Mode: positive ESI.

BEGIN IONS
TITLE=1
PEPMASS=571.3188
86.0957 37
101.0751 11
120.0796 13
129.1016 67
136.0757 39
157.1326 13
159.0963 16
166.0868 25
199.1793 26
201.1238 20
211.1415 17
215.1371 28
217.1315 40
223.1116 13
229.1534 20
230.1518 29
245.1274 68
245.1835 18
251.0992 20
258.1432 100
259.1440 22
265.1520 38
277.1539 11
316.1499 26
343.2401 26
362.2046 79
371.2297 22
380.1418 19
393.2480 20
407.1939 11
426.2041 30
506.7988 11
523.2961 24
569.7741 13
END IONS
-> Small ions: 136.0757 C8H10NO+, 129.1016 C6H13N2O+, 86.0957 C5H12N+. Often a marker: 136.0757 (tyrosine immonium), 86.0957 (leucine or isoleucine immonium); isomers are possible. No confident formula. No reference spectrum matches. It comes off at 4.3 min.

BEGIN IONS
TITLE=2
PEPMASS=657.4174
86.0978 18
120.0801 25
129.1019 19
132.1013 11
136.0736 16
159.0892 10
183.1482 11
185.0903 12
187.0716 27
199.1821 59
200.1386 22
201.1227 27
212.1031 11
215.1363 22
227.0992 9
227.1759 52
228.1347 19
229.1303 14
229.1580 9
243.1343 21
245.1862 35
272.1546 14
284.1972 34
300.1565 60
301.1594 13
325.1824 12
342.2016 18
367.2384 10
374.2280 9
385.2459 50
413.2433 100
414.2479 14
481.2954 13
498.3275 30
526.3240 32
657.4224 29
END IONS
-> C31H57N6O9+; most likely C31H56N6O9 as [M+H]+. No structure assigned. It comes off at 4.4 min.
Peaks: 657.4224 = C31H57N6O9+ precursor; 498.3275 = C24H44N5O6+; 385.2459 = C20H35NO6+•; 374.2280 = C17H32N3O6+; 342.2016 = C16H28N3O5+; 325.1824 = C10H25N6O6+; 272.1546 = C7H22N5O6+; 245.1862 = C12H25N2O3+; 229.1580 = C16H21O+; 212.1031 = C9H14N3O3+; 201.1227 = C9H17N2O3+; 200.1386 = C9H18N3O2+; 185.0903 = C6H11N5O2+•; 183.1482 = C10H19N2O+; 132.1013 = C6H14NO2+; 129.1019 = C6H13N2O+; 120.0801 = C8H10N+

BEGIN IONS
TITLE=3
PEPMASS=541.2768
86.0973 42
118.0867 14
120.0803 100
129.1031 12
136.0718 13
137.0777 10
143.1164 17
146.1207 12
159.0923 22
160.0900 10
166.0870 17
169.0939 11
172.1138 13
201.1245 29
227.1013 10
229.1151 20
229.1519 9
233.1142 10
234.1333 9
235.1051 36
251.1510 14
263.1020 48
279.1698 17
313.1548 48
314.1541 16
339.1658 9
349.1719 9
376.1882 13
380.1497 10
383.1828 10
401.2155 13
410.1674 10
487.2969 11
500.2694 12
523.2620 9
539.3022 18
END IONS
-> Small ions: 120.0803 C8H10N+. Often a marker: 120.0803 (phenylalanine immonium); isomers are possible. No confident formula. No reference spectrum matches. It comes off at 4.4 min.

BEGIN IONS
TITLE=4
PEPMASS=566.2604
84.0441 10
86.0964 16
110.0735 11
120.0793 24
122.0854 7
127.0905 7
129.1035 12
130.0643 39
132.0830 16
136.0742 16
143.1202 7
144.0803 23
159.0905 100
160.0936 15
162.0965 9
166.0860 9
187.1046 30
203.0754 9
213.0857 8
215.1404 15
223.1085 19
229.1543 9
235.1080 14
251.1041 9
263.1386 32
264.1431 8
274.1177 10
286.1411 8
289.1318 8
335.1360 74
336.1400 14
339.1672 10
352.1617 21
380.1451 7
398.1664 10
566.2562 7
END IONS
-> Tentative composition C29H36N5O7+. Likely class: Polypeptides. It comes off at 4.3 min.
Peaks: 566.2562 = C29H36N5O7+ precursor; 398.1664 = C16H24N5O7+; 380.1451 = C17H22N3O7+; 289.1318 = C19H17N2O+; 274.1177 = C14H16N3O3+; 263.1386 = C14H19N2O3+; 235.1080 = C12H15N2O3+; 229.1543 = C11H21N2O3+; 215.1404 = C13H17N3+•; 213.0857 = C9H13N2O4+; 166.0860 = C9H12NO2+; 159.0905 = C10H11N2+; 144.0803 = C10H10N+; 136.0742 = C6H8N4+•; 130.0643 = C9H8N+; 86.0964 = C5H12N+; 84.0441 = C4H6NO+

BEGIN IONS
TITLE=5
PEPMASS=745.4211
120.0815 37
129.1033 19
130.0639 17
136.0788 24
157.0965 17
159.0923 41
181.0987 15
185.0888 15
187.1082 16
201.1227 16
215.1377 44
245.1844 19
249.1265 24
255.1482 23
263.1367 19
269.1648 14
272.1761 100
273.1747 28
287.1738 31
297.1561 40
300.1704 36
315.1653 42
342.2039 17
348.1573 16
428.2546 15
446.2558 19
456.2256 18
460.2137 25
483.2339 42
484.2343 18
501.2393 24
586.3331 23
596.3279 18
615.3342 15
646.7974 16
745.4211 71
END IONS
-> Tentative composition C36H57N8O9+. This scan alone may not settle the call. It comes off at 4.3 min.
Peaks: 745.4211 = C36H57N8O9+ precursor; 615.3342 = C30H45N7O7+•; 596.3279 = C28H46N5O9+; 586.3331 = C29H44N7O6+; 501.2393 = C19H33N8O8+; 460.2137 = C17H30N7O8+; 446.2558 = C14H36N7O9+; 300.1704 = C17H22N3O2+; 287.1738 = C17H23N2O2+; 269.1648 = C17H21N2O+; 255.1482 = C16H19N2O+; 249.1265 = C18H17O+; 215.1377 = C10H19N2O3+; 201.1227 = C9H17N2O3+; 187.1082 = C8H15N2O3+; 157.0965 = C7H13N2O2+; 130.0639 = C9H8N+

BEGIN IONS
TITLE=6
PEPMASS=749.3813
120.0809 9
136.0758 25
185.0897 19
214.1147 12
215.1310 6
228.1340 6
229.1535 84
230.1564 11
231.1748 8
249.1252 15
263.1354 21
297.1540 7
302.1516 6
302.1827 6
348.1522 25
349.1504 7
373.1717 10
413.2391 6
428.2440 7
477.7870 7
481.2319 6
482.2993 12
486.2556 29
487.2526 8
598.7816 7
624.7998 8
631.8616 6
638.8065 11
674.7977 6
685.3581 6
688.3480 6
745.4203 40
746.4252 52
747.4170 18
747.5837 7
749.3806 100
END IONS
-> Small ions: 136.0758 C8H10NO+, 120.0809 C8H10N+. Often a marker: 136.0758 (tyrosine immonium); isomers are possible. No confident formula. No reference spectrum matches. It comes off at 4.3 min.

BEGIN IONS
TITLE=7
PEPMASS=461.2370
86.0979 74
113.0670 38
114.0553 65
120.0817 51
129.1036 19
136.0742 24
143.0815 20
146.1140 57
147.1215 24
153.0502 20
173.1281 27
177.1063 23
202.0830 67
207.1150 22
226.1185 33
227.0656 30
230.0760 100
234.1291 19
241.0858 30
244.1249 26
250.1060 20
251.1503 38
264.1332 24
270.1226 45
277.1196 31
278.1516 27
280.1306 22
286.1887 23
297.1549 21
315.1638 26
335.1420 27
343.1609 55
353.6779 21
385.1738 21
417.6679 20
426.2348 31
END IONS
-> Small ions: 173.1281 C8H17N2O2+, 143.0815 C6H11N2O2+, 114.0553 C5H8NO2+. No confident formula. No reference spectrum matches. It comes off at 4.5 min.

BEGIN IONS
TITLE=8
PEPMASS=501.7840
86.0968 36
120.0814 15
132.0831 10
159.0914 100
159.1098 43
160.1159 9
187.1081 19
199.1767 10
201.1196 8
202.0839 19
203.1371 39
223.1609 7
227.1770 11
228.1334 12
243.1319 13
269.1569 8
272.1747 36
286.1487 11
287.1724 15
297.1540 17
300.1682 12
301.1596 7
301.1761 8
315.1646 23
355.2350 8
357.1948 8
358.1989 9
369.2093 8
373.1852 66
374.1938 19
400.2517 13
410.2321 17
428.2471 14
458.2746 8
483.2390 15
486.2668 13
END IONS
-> Small ions: 159.0914 C10H11N2+, 86.0968 C5H12N+. Often a marker: 159.0914 (tryptophan immonium), 86.0968 (leucine or isoleucine immonium); isomers are possible. No confident formula. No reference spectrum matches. It comes off at 4.4 min.

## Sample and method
Organism or sample type: Homo sapiens
Mass spectrometer: maXis
Run details: material: sputum; clinical group: cystic fibrosis; extract: ethyl acetate and methanol; method: Bruker maXis Impact II, C18 reversed-phase LC-MS/MS
Project: Longitudinal CF Sputum Samples
